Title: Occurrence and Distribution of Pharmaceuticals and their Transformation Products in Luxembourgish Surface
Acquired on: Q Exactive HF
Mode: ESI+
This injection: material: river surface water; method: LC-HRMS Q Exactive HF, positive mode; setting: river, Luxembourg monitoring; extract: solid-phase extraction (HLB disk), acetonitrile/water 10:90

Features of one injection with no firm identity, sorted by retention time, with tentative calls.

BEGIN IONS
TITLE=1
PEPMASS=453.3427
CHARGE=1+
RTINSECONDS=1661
96.081 27
114.091 91 C6H12NO+
209.165 166 C12H21N2O+
226.191 45 C12H24N3O+
227.175 21
228.159 53 C12H22NO3+
322.248 388 C18H32N3O2+
339.275 28
340.259 71 C18H34N3O3+
435.332 999 C24H43N4O3+
453.343 896 C24H45N4O4+ (precursor)
END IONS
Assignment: Tentatively O=C1CCCCCNC(=O)CCCCCNC(=O)CCCCCNC(=O)CCCCCN1 (C24H44N4O4, [M+H]+). Class: Lactams.
Structure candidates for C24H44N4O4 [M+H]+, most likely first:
  0.64 O=C1CCCCCNC(=O)CCCCCNC(=O)CCCCCNC(=O)CCCCCN1
  0.36 something else

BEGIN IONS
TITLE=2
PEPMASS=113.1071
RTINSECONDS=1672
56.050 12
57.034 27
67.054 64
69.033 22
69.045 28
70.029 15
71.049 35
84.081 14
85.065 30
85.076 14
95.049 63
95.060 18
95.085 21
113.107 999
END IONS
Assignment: Ion C6H13N2+, likely [M+H]+ of C6H12N2; structure open.

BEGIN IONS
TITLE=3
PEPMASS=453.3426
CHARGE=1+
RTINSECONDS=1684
96.080 26
114.091 80 C6H12NO+
209.165 159 C12H21N2O+
226.191 47 C12H24N3O+
227.174 34
228.159 67 C12H22NO3+
321.265 26
322.248 405 C18H32N3O2+
339.275 26
340.259 69 C18H34N3O3+
435.332 999 C24H43N4O3+
453.343 801 C24H45N4O4+ (precursor)
END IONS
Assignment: Tentatively O=C1CCCCCNC(=O)CCCCCNC(=O)CCCCCNC(=O)CCCCCN1 (C24H44N4O4, [M+H]+).
Structure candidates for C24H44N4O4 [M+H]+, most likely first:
  0.64 O=C1CCCCCNC(=O)CCCCCNC(=O)CCCCCNC(=O)CCCCCN1
  0.36 something else

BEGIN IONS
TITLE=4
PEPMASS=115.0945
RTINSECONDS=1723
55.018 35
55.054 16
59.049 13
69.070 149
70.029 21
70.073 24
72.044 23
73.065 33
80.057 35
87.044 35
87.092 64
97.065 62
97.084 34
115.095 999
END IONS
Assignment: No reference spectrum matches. Formula: undetermined. Losses from the precursor: H2O to 97.084, H2O + NH3 to 80.057.

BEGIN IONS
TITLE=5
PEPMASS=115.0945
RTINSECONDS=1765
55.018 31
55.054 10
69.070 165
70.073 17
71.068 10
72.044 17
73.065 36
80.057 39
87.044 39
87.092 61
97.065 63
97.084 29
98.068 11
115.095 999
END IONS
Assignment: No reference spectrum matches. Formula: undetermined. Losses from the precursor: H2O to 97.084, H2O + NH3 to 80.057.

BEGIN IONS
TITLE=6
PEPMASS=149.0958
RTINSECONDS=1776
91.054 88 C7H7+
93.070 132 C7H9+
105.034 71 C7H5O+
107.049 113 C7H7O+
107.085 115 C8H11+
109.065 100 C7H9O+
111.023 118
120.979 60
121.028 738
121.065 649 C8H9O+
121.101 153 C9H13+
125.003 78
131.049 203
149.096 999 C10H13O+ (precursor)
END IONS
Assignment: Composition C10H13O+; not identified further.

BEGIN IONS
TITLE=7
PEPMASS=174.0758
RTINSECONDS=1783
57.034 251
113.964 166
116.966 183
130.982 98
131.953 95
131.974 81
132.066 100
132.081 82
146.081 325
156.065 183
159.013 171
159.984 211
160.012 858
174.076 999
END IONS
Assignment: Ion formula probably C7H12NO4+.
